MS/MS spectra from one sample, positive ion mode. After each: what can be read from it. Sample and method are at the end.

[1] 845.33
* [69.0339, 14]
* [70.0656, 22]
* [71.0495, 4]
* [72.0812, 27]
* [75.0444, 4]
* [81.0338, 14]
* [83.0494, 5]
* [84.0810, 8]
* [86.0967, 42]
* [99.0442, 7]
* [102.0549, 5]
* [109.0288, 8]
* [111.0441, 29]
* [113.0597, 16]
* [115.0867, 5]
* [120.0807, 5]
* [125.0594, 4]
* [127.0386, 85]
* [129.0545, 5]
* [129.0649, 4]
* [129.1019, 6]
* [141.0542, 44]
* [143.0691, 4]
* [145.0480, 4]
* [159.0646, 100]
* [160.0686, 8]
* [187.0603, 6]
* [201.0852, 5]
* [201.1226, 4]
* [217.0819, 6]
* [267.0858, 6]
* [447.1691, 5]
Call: By mass alone: 120.0807 C8H10N+, 109.0288 C6H5O2+, 102.0549 C4H8NO2+, 99.0442 C5H7O2+, 86.0967 C5H12N+, 84.0810 C5H10N+, 83.0494 C5H7O+, 81.0338 C5H5O+, 72.0812 C4H10N+, 70.0656 C4H8N+, 69.0339 C4H5O+. Commonly read as 86.0967 (leucine or isoleucine immonium), 70.0656 (proline immonium), though other structures fit. Retention 9.3 min.

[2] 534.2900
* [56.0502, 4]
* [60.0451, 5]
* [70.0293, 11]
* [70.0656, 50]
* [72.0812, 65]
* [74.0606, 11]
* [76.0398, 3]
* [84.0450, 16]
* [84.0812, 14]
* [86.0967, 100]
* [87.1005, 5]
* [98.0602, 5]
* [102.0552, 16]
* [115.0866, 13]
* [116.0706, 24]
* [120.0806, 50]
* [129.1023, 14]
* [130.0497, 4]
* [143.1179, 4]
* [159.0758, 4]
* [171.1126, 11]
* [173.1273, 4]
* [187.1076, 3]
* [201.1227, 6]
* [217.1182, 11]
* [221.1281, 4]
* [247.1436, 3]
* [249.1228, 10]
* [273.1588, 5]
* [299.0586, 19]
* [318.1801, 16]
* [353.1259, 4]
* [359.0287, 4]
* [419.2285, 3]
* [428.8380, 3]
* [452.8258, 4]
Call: By mass alone: 120.0806 C8H10N+, 116.0706 C5H10NO2+, 115.0866 C5H11N2O+, 102.0552 C4H8NO2+, 86.0967 C5H12N+, 84.0812 C5H10N+, 84.0450 C4H6NO+, 74.0606 C3H8NO+, 72.0812 C4H10N+, 70.0656 C4H8N+, 70.0293 C3H4NO+, 60.0451 C2H6NO+. Commonly read as 120.0806 (phenylalanine immonium), 86.0967 (leucine or isoleucine immonium), 84.0450 (glutamate or glutamine fragment), though other structures fit. Retention 9.3 min.

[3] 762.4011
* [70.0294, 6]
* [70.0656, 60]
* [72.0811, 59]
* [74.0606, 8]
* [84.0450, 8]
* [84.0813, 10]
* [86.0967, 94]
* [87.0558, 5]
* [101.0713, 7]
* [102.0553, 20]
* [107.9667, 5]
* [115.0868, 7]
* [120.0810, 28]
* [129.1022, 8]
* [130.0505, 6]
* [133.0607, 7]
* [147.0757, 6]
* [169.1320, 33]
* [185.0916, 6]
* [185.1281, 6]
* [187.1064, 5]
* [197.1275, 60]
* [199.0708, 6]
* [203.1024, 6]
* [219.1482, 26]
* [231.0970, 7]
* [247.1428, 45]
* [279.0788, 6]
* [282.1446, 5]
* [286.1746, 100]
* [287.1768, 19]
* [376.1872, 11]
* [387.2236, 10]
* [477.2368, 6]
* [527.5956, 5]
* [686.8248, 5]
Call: By mass alone: 130.0505 C5H8NO3+, 120.0810 C8H10N+, 115.0868 C5H11N2O+, 102.0553 C4H8NO2+, 101.0713 C4H9N2O+, 87.0558 C3H7N2O+, 86.0967 C5H12N+, 84.0813 C5H10N+, 84.0450 C4H6NO+, 74.0606 C3H8NO+, 72.0811 C4H10N+, 70.0656 C4H8N+, 70.0294 C3H4NO+. Commonly read as 120.0810 (phenylalanine immonium), 86.0967 (leucine or isoleucine immonium), 70.0656 (proline immonium), though other structures fit. Retention 9.3 min.

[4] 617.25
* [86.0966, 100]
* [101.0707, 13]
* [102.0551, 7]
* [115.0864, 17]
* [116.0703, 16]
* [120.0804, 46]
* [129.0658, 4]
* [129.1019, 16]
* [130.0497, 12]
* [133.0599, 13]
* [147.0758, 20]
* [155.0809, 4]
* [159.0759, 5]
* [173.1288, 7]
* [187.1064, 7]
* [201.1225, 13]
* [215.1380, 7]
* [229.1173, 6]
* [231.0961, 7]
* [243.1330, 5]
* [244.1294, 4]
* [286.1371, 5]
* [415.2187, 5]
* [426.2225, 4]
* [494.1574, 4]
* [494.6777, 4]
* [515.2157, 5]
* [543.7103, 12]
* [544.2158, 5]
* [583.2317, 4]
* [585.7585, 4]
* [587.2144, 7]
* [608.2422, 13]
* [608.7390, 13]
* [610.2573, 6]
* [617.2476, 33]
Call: By mass alone: 173.1288 C8H17N2O2+, 130.0497 C5H8NO3+, 120.0804 C8H10N+, 116.0703 C5H10NO2+, 115.0864 C5H11N2O+, 102.0551 C4H8NO2+, 101.0707 C4H9N2O+, 86.0966 C5H12N+. Commonly read as 120.0804 (phenylalanine immonium), 86.0966 (leucine or isoleucine immonium), though other structures fit. Retention 9.3 min.

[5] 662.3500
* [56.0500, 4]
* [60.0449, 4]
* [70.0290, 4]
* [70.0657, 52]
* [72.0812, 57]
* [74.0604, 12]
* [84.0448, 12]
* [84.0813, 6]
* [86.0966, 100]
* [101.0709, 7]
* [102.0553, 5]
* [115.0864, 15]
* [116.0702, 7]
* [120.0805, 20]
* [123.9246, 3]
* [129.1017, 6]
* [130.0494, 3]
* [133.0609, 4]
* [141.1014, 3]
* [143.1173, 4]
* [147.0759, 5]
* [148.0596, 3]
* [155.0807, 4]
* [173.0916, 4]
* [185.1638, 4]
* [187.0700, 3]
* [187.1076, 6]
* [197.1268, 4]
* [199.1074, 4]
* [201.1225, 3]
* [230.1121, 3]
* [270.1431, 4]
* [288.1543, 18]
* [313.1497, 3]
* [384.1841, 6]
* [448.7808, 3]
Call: By mass alone: 120.0805 C8H10N+, 116.0702 C5H10NO2+, 115.0864 C5H11N2O+, 102.0553 C4H8NO2+, 101.0709 C4H9N2O+, 86.0966 C5H12N+, 84.0813 C5H10N+, 84.0448 C4H6NO+, 74.0604 C3H8NO+, 72.0812 C4H10N+, 70.0657 C4H8N+. Commonly read as 120.0805 (phenylalanine immonium), 86.0966 (leucine or isoleucine immonium), 70.0657 (proline immonium), though other structures fit. Retention 9.3 min.

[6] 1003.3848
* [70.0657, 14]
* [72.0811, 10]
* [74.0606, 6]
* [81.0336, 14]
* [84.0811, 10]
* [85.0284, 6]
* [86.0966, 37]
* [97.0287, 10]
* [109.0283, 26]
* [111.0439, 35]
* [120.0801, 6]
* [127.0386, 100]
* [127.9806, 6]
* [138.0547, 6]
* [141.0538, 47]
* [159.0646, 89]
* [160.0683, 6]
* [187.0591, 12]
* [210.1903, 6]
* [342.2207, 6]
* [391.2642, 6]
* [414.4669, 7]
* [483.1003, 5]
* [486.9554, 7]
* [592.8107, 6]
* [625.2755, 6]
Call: By mass alone: 97.0287 C5H5O2+, 86.0966 C5H12N+, 85.0284 C4H5O2+, 84.0811 C5H10N+, 81.0336 C5H5O+, 74.0606 C3H8NO+, 72.0811 C4H10N+, 70.0657 C4H8N+. Commonly read as 86.0966 (leucine or isoleucine immonium), though other structures fit. Retention 9.3 min.

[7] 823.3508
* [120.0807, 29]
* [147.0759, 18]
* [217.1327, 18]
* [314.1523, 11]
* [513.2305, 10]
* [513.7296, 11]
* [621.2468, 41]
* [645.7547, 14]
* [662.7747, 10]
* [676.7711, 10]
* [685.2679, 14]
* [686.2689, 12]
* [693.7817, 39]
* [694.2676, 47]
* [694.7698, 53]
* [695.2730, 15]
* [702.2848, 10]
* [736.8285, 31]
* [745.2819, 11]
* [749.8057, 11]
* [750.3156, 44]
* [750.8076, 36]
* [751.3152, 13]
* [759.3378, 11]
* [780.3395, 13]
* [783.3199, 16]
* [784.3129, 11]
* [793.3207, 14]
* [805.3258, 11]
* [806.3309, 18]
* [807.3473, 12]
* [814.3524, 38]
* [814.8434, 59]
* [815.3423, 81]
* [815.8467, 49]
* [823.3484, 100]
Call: By mass alone: 120.0807 C8H10N+. Commonly read as 120.0807 (phenylalanine immonium), though other structures fit. Retention 9.4 min.

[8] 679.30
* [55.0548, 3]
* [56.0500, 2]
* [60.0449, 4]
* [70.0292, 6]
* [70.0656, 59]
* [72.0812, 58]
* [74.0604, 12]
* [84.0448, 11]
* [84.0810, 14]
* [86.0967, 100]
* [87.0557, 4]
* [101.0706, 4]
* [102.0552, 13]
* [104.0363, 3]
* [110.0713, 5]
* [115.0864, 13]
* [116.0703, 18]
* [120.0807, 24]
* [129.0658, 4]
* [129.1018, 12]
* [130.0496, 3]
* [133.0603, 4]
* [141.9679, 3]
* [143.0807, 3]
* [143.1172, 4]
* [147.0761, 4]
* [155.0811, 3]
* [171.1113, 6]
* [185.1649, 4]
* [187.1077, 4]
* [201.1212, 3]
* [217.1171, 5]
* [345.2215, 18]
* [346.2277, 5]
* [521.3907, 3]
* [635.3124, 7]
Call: By mass alone: 120.0807 C8H10N+, 116.0703 C5H10NO2+, 115.0864 C5H11N2O+, 102.0552 C4H8NO2+, 86.0967 C5H12N+, 84.0810 C5H10N+, 84.0448 C4H6NO+, 74.0604 C3H8NO+, 72.0812 C4H10N+, 70.0656 C4H8N+, 70.0292 C3H4NO+. Commonly read as 120.0807 (phenylalanine immonium), 86.0967 (leucine or isoleucine immonium), 70.0656 (proline immonium), though other structures fit. Retention 9.4 min.

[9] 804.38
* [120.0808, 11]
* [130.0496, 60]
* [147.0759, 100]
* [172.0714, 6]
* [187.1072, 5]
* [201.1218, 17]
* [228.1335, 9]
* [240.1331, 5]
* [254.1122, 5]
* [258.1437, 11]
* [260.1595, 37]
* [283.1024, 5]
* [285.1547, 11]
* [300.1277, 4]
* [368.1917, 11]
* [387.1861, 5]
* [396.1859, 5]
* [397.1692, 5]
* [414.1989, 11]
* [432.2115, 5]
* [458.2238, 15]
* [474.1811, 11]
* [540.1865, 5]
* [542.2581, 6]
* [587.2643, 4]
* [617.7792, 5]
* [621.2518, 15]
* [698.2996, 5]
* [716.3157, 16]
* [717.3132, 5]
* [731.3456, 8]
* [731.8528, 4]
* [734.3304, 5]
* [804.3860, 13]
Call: By mass alone: 172.0714 C6H10N3O3+, 130.0496 C5H8NO3+, 120.0808 C8H10N+. Retention 9.4 min.

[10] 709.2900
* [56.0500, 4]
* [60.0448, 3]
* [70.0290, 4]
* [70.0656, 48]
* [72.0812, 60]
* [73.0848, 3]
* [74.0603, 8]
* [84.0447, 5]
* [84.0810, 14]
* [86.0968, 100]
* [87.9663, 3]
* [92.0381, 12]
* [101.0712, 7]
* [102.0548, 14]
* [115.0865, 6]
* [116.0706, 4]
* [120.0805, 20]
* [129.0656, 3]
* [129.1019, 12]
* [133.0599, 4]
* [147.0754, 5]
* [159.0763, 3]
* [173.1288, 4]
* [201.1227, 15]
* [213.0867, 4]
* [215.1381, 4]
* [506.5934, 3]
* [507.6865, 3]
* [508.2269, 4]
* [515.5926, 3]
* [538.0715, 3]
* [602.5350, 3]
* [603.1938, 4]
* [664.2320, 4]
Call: By mass alone: 120.0805 C8H10N+, 115.0865 C5H11N2O+, 102.0548 C4H8NO2+, 101.0712 C4H9N2O+, 86.0968 C5H12N+, 84.0810 C5H10N+, 74.0603 C3H8NO+, 72.0812 C4H10N+, 70.0656 C4H8N+. Commonly read as 120.0805 (phenylalanine immonium), 86.0968 (leucine or isoleucine immonium), 70.0656 (proline immonium), though other structures fit. Retention 9.4 min.

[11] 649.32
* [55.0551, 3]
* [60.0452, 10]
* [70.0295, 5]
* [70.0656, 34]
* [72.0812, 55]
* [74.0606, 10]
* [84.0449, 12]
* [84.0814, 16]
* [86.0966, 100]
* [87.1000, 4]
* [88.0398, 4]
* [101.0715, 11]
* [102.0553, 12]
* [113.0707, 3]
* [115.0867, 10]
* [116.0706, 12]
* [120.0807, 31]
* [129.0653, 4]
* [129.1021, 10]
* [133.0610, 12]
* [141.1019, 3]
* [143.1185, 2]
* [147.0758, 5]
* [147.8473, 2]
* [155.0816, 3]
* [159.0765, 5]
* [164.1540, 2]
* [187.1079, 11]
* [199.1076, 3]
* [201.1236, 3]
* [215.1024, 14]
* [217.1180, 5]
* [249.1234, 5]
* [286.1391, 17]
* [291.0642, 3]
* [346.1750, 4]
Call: By mass alone: 120.0807 C8H10N+, 116.0706 C5H10NO2+, 115.0867 C5H11N2O+, 102.0553 C4H8NO2+, 101.0715 C4H9N2O+, 86.0966 C5H12N+, 84.0814 C5H10N+, 84.0449 C4H6NO+, 74.0606 C3H8NO+, 72.0812 C4H10N+, 70.0656 C4H8N+, 60.0452 C2H6NO+. Commonly read as 120.0807 (phenylalanine immonium), 86.0966 (leucine or isoleucine immonium), 84.0814 (lysine or pipecolate immonium), though other structures fit. Retention 9.4 min.

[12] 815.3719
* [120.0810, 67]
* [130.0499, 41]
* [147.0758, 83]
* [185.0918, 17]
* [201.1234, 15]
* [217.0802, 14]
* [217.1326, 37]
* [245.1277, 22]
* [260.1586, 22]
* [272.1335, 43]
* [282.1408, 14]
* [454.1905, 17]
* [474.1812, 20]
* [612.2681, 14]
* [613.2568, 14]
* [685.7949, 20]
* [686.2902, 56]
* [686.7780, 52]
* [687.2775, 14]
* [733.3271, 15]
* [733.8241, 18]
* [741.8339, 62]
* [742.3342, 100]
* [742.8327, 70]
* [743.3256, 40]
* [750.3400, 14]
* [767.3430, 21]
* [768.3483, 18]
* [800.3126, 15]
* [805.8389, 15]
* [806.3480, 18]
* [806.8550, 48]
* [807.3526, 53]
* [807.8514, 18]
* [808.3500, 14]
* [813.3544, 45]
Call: By mass alone: 130.0499 C5H8NO3+, 120.0810 C8H10N+. Commonly read as 120.0810 (phenylalanine immonium), though other structures fit. Retention 9.5 min.

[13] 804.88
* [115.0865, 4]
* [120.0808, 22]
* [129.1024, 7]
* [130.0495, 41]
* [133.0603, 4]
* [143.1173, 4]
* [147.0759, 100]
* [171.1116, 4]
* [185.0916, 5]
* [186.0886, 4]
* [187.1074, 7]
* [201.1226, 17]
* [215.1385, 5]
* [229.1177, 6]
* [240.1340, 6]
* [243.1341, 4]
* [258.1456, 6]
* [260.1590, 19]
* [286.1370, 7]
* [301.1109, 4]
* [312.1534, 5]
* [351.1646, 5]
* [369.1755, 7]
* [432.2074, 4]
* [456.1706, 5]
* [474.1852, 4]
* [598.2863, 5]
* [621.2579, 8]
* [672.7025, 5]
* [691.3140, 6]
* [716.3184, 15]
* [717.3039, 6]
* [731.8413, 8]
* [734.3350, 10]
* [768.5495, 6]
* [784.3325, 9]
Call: By mass alone: 130.0495 C5H8NO3+, 129.1024 C6H13N2O+, 120.0808 C8H10N+. Commonly read as 120.0808 (phenylalanine immonium), though other structures fit. Retention 9.5 min.

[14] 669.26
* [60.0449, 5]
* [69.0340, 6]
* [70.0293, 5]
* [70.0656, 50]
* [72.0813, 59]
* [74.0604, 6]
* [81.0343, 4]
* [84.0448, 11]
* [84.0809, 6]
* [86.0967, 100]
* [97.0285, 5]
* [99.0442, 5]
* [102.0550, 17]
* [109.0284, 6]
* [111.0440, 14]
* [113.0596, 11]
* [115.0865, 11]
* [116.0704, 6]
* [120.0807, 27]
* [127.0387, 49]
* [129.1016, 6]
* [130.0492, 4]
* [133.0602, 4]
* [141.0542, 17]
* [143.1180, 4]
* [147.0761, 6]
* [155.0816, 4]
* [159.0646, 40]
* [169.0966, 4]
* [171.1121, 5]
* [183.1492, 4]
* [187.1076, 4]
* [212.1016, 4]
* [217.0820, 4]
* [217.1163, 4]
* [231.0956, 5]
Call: By mass alone: 147.0761 C5H11N2O3+, 120.0807 C8H10N+, 116.0704 C5H10NO2+, 115.0865 C5H11N2O+, 102.0550 C4H8NO2+, 86.0967 C5H12N+, 84.0809 C5H10N+, 84.0448 C4H6NO+, 74.0604 C3H8NO+, 72.0813 C4H10N+, 70.0656 C4H8N+, 69.0340 C4H5O+. Commonly read as 120.0807 (phenylalanine immonium), 86.0967 (leucine or isoleucine immonium), 70.0656 (proline immonium), though other structures fit. Retention 9.5 min.

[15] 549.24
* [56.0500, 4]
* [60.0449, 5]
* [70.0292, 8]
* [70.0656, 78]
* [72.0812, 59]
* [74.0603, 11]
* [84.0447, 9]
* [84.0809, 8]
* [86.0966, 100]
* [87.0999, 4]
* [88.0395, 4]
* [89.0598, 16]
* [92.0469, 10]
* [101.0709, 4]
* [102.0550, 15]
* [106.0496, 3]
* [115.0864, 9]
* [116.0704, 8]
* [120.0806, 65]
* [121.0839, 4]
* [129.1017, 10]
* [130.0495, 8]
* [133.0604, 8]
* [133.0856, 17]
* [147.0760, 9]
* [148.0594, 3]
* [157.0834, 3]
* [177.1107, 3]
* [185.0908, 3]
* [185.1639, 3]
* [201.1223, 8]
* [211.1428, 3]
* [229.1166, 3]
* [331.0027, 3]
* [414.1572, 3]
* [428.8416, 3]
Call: By mass alone: 130.0495 C5H8NO3+, 120.0806 C8H10N+, 116.0704 C5H10NO2+, 115.0864 C5H11N2O+, 102.0550 C4H8NO2+, 89.0598 C4H9O2+, 86.0966 C5H12N+, 84.0809 C5H10N+, 84.0447 C4H6NO+, 74.0603 C3H8NO+, 72.0812 C4H10N+, 70.0656 C4H8N+, 70.0292 C3H4NO+. Commonly read as 120.0806 (phenylalanine immonium), 89.0598 (polyethylene glycol unit), 86.0966 (leucine or isoleucine immonium), though other structures fit. Retention 9.5 min.

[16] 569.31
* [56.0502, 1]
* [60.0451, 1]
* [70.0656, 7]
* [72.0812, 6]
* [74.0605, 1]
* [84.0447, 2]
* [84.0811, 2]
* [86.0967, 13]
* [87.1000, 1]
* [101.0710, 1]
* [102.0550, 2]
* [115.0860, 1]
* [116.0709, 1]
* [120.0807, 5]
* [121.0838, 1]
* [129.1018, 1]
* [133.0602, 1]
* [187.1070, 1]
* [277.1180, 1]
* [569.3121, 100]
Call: By mass alone: 120.0807 C8H10N+, 116.0709 C5H10NO2+, 102.0550 C4H8NO2+, 101.0710 C4H9N2O+, 86.0967 C5H12N+, 84.0811 C5H10N+, 84.0447 C4H6NO+, 74.0605 C3H8NO+, 72.0812 C4H10N+, 70.0656 C4H8N+. Commonly read as 120.0807 (phenylalanine immonium), 86.0967 (leucine or isoleucine immonium), 70.0656 (proline immonium), though other structures fit. Retention 9.6 min.

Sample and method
Organism: Nostoc punctiforme
Mass spectrometer: Q Exactive
Preparation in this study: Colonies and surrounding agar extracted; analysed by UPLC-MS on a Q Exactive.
Extract: agar surrounding colonies
Strain: ATCC 29133 (PCC 73102)
Genotype: wild type
Data set: Nostoc punctiforme ATCC 29133
